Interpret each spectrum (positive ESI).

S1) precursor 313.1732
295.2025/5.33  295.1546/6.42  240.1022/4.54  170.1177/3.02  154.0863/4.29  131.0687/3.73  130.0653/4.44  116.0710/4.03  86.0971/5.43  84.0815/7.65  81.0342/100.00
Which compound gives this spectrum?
Best ion formula, uncertain: C13H26N2NaO5+. Another ion of the same compound would help confirm this. (p = 0.77). RT = 3.7 min.
Annotated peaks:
  81.0342 C5H5O+
  84.0815 C5H10N+
  86.0971 C5H12N+
  116.0710 C5H10NO2+ loss of C8H16NNaO3
  130.0653 C9H8N+ loss of C4H18NNaO5
  154.0863 C8H12NO2+ loss of C5H14NNaO3

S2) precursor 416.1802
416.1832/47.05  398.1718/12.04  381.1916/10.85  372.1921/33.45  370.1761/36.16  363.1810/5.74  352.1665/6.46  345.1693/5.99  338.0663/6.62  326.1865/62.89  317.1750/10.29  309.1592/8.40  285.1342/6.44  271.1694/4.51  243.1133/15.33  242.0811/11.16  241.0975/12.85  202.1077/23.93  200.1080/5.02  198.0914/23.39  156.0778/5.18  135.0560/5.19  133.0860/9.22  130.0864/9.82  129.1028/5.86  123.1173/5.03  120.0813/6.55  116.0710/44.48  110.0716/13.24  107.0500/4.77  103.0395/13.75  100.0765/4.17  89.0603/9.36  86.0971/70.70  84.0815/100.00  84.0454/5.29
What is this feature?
Best ion formula, uncertain: C21H26N3O6+. (p = 0.70). RT = 3.7 min.
Annotated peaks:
  84.0454 C4H6NO+
  84.0815 C5H10N+
  86.0971 C5H12N+
  100.0765 C5H10NO+
  103.0395 C4H7O3+
  107.0500 C7H7O+
  110.0716 C5H8N3+
  116.0710 C5H10NO2+
  120.0813 C8H10N+
  123.1173 C9H15+
  129.1028 C6H13N2O+
  130.0864 C6H12NO2+
  135.0560 C7H7N2O+
  156.0778 C6H10N3O2+
  198.0914 C13H12NO+
  200.1080 C13H14NO+
  202.1077 C9H16NO4+
  241.0975 C14H13N2O2+ loss of C7H13NO4
  242.0811 C14H12NO3+ loss of C7H14N2O3
  243.1133 C14H15N2O2+ loss of C7H11NO4
  271.1694 C18H23O2+ loss of C3H3N3O4
  285.1342 C14H21O6+ loss of C7H5N3
  309.1592 C19H21N2O2+ loss of C2H5NO4
  317.1750 C19H25O4+ loss of C2HN3O2
  326.1865 C19H24N3O2+ loss of C2H2O4
  352.1665 C20H22N3O3+ loss of CH2O2 + H2O
  370.1761 C20H24N3O4+ loss of CH2O2
  372.1921 C20H26N3O4+ loss of CO2
  398.1718 C21H24N3O5+ loss of H2O
  416.1832 precursor

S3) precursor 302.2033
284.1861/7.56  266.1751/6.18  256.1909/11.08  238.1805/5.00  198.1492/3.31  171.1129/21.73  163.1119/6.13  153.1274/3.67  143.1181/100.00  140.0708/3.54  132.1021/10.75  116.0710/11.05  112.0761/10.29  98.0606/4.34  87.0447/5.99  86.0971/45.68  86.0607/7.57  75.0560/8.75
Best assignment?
By mass alone: 132.1021 C6H14NO2+, 87.0447 C4H7O2+, 86.0971 C5H12N+, 86.0607 C4H8NO+, 75.0560 C2H7N2O+. Possible markers: 86.0971 (leucine or isoleucine immonium). RT = 3.7 min

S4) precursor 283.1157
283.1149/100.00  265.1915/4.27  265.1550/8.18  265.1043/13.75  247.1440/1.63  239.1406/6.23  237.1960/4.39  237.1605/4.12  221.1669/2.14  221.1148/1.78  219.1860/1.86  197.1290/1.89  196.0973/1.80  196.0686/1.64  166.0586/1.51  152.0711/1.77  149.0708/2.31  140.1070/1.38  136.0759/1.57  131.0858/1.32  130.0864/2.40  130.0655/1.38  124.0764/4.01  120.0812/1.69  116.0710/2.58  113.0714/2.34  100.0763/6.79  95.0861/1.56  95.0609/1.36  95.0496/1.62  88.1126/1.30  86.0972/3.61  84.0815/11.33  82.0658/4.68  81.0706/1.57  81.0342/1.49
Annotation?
By mass alone: 152.0711 C8H10NO2+, 136.0759 C8H10NO+, 131.0858 C10H11+, 130.0864 C6H12NO2+, 130.0655 C9H8N+, 124.0764 C7H10NO+, 120.0812 C8H10N+, 116.0710 C5H10NO2+, 113.0714 C5H9N2O+, 100.0763 C5H10NO+, 95.0861 C7H11+, 95.0609 C5H7N2+, 95.0496 C6H7O+, 88.1126 C5H14N+, 86.0972 C5H12N+, 84.0815 C5H10N+, 82.0658 C5H8N+, 81.0706 C6H9+, 81.0342 C5H5O+. Possible markers: 86.0972 (leucine or isoleucine immonium), 84.0815 (lysine or pipecolate immonium). RT = 3.7 min

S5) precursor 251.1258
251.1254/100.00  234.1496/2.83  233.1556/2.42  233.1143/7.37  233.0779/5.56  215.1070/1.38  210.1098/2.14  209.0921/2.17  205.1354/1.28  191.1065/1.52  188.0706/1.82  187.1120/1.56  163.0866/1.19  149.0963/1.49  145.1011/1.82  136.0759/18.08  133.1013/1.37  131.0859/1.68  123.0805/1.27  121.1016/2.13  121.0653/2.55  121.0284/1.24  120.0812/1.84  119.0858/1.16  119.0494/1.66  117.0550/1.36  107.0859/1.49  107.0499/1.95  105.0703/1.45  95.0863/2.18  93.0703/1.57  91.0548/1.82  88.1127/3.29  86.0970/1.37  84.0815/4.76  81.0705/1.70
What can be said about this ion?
By mass alone: 145.1011 C11H13+, 121.1016 C9H13+, 120.0812 C8H10N+, 117.0550 C5H9O3+, 107.0859 C8H11+, 95.0863 C7H11+, 93.0703 C7H9+, 88.1127 C5H14N+, 86.0970 C5H12N+, 84.0815 C5H10N+, 81.0705 C6H9+. Possible markers: 84.0815 (lysine or pipecolate immonium). RT = 3.7 min

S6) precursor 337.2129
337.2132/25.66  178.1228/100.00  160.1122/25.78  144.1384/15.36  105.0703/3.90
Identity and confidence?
C18H29N2O4+; most likely C18H28N2O4 as [M+H]+. No structure assigned. (p = 0.82). RT = 3.7 min.
Annotated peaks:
  144.1384 C8H18NO+ loss of C10H11NO3
  160.1122 C11H14N+ loss of C7H15NO4
  178.1228 C11H16NO+ loss of C7H13NO3
  337.2132 precursor

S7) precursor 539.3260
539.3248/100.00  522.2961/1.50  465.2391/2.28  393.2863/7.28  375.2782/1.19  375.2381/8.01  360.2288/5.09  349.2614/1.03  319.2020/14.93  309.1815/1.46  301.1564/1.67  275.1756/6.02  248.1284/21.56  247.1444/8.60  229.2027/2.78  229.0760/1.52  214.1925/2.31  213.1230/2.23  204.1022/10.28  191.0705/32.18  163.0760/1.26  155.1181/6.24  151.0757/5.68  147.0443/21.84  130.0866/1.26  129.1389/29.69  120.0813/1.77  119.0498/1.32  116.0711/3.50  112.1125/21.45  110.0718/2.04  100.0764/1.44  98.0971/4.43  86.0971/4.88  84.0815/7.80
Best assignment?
C30H43N4O5+; most likely C30H42N4O5 as [M+H]+. No structure assigned. (p = 0.80). RT = 3.7 min.
Candidates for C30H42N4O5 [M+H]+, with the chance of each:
  COc1ccc(C=CC(=O)N2CCCCNCCCNC(c3ccc(O)cc3)CC(=O)NCCC2)cc1OC (in silico): 11%
  none of these: 89%
Annotated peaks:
  84.0815 C5H10N+
  86.0971 C5H12N+
  98.0971 C6H12N+
  100.0764 C5H10NO+
  110.0718 C5H8N3+
  112.1125 C7H14N+
  116.0711 C5H10NO2+
  119.0498 C8H7O+
  120.0813 C8H10N+
  129.1389 C7H17N2+
  147.0443 C9H7O2+
  151.0757 C9H11O2+
  155.1181 C8H15N2O+
  191.0705 C11H11O3+
  204.1022 C12H14NO2+
  213.1230 C10H17N2O3+
  214.1925 C11H24N3O+
  229.0760 C16H9N2+
  229.2027 C11H25N4O+
  247.1444 C14H19N2O2+
  248.1284 C14H18NO3+
  275.1756 C16H23N2O2+
  301.1564 C17H21N2O3+
  309.1815 C16H25N2O4+
  319.2020 C18H27N2O3+
  360.2288 C20H30N3O3+ loss of C10H13NO2
  393.2863 C21H37N4O3+ loss of C9H6O2
  465.2391 C27H33N2O5+ loss of C3H10N2
  522.2961 C30H40N3O5+ loss of NH3
  539.3248 precursor

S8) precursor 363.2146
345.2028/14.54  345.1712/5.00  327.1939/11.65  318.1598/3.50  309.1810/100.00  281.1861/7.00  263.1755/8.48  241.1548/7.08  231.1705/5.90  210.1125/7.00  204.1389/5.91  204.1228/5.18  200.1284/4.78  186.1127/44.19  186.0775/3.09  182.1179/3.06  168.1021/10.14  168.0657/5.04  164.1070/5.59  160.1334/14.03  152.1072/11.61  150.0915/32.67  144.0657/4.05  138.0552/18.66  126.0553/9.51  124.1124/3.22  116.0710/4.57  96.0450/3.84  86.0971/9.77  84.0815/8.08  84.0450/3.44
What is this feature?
C16H31N2O7+; most likely C16H30N2O7 as [M+H]+. No structure assigned. (p = 0.74). RT = 3.7 min.
Annotated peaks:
  84.0815 C5H10N+
  86.0971 C5H12N+
  116.0710 C5H10NO2+
  126.0553 C6H8NO2+
  138.0552 C7H8NO2+
  144.0657 C6H10NO3+
  150.0915 C9H12NO+
  152.1072 C9H14NO+
  160.1334 C8H18NO2+
  164.1070 C10H14NO+ loss of C6H17NO6
  168.0657 C8H10NO3+ loss of C8H21NO4
  168.1021 C9H14NO2+ loss of C7H17NO5
  186.1127 C9H16NO3+ loss of C7H15NO4
  200.1284 C10H18NO3+ loss of C6H13NO4
  204.1228 C9H18NO4+ loss of C7H13NO3
  204.1389 C13H18NO+ loss of C3H13NO6
  231.1705 C11H23N2O3+ loss of C5H8O4
  241.1548 C12H21N2O3+ loss of C4H10O4
  263.1755 C15H23N2O2+ loss of CH8O5
  281.1861 C15H25N2O3+ loss of CH6O4
  309.1810 C16H25N2O4+ loss of 3 H2O
  345.2028 C16H29N2O6+ loss of H2O

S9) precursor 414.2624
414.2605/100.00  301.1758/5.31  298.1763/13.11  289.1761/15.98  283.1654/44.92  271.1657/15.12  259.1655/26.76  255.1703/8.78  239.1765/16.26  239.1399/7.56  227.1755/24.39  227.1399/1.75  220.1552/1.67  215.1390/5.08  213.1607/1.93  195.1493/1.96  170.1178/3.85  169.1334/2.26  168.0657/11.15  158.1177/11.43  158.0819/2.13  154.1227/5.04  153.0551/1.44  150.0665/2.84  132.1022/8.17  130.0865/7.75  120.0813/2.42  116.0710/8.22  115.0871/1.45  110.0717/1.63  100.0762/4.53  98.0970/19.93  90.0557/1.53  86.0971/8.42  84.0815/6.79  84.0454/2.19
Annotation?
By mass alone: 132.1022 C6H14NO2+, 130.0865 C6H12NO2+, 120.0813 C8H10N+, 116.0710 C5H10NO2+, 100.0762 C5H10NO+, 98.0970 C6H12N+, 86.0971 C5H12N+, 84.0815 C5H10N+. Possible markers: 86.0971 (leucine or isoleucine immonium), 84.0815 (lysine or pipecolate immonium). RT = 3.7 min

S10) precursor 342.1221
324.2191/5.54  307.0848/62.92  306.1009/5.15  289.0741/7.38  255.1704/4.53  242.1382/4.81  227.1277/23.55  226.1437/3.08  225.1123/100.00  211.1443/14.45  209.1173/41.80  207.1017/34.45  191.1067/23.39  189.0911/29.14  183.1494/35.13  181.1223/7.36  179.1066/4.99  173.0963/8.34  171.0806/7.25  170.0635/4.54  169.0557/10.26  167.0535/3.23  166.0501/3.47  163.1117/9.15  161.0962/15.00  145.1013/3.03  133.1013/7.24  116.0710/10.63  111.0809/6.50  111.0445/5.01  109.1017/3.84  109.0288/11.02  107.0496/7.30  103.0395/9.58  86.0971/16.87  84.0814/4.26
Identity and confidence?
Best ion formula, uncertain: C12H24NO8S+. Much of the strong signal is not assigned to this ion. RT = 3.8 min

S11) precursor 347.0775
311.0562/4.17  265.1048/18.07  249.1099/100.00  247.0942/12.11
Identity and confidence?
No annotation. RT = 3.8 min

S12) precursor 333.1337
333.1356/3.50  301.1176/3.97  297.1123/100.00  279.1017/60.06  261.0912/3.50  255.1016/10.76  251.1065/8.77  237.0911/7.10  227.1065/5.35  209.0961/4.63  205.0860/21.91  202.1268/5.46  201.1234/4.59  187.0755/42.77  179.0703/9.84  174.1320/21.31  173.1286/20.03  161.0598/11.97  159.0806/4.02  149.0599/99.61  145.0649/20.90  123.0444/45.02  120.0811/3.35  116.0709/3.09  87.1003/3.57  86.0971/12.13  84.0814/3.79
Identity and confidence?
Neutral losses: 2 H2O to 297.1123, 3 H2O to 279.1017, C6H10O4 to 187.0755. By mass alone: 123.0444 C7H7O2+, 86.0971 C5H12N+. RT = 3.8 min

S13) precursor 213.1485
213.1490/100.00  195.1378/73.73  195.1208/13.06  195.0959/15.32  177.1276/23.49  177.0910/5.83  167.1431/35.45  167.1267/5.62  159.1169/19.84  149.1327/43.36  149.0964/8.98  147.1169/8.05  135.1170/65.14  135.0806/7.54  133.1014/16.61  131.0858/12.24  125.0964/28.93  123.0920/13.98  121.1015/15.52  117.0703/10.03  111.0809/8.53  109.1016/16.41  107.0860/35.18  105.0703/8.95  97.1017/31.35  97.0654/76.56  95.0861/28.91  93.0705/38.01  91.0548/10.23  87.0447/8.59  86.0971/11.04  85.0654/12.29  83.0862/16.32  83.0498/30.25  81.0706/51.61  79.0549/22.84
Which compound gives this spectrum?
Neutral losses: H2O to 195.1378, 2 H2O to 177.1276, CH2O2 to 167.1431, CH2O2 + H2O to 149.1327. By mass alone: 149.1327 C11H17+, 147.1169 C11H15+, 135.1170 C10H15+, 125.0964 C8H13O+, 121.1015 C9H13+, 111.0809 C7H11O+, 109.1016 C8H13+, 107.0860 C8H11+, 97.1017 C7H13+, 97.0654 C6H9O+, 95.0861 C7H11+, 93.0705 C7H9+, 87.0447 C4H7O2+, 85.0654 C5H9O+, 83.0862 C6H11+, 83.0498 C5H7O+, 81.0706 C6H9+, 79.0549 C6H7+. RT = 3.8 min

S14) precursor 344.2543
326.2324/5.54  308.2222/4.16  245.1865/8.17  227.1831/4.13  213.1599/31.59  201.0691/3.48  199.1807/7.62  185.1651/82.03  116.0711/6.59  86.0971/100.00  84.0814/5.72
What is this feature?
[M+H]+ of C17H33N3O4; a weak lead is Val-Leu-Ile, CCC(C)C(NC(=O)C(CC(C)C)NC(=O)C(N)C(C)C)C(=O)O or something close to it. (p = 0.51). RT = 3.8 min.
Annotated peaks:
  84.0814 C5H10N+
  86.0971 C5H12N+
  116.0711 C5H10NO2+
  185.1651 C10H21N2O+ loss of C7H13NO3
  199.1807 C11H23N2O+ loss of C6H11NO3
  213.1599 C11H21N2O2+ loss of C6H13NO2
  245.1865 C12H25N2O3+ loss of C5H9NO

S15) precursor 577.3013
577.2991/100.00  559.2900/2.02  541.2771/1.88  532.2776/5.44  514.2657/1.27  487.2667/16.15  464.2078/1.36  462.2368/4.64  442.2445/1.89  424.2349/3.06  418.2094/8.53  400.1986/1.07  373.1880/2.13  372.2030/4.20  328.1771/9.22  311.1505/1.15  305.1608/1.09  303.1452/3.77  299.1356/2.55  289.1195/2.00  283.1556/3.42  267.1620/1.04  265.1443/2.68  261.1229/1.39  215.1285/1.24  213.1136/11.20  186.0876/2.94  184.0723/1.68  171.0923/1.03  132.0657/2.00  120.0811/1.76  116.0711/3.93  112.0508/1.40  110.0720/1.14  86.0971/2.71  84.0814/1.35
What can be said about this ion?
Neutral losses: H2O to 559.2900. By mass alone: 171.0923 C11H11N2+, 132.0657 C5H10NO3+, 120.0811 C8H10N+, 116.0711 C5H10NO2+, 112.0508 C4H6N3O+, 86.0971 C5H12N+, 84.0814 C5H10N+. RT = 3.8 min

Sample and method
Source: Mus musculus
MS platform: Q Exactive
Preparation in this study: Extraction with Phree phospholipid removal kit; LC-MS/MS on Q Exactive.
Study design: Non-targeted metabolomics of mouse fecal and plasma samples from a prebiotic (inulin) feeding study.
Material: feces
Treatment: inulin prebiotic
Extract: Phree phospholipid removal kit
Title: Plasma and Fecal Samples
Accession: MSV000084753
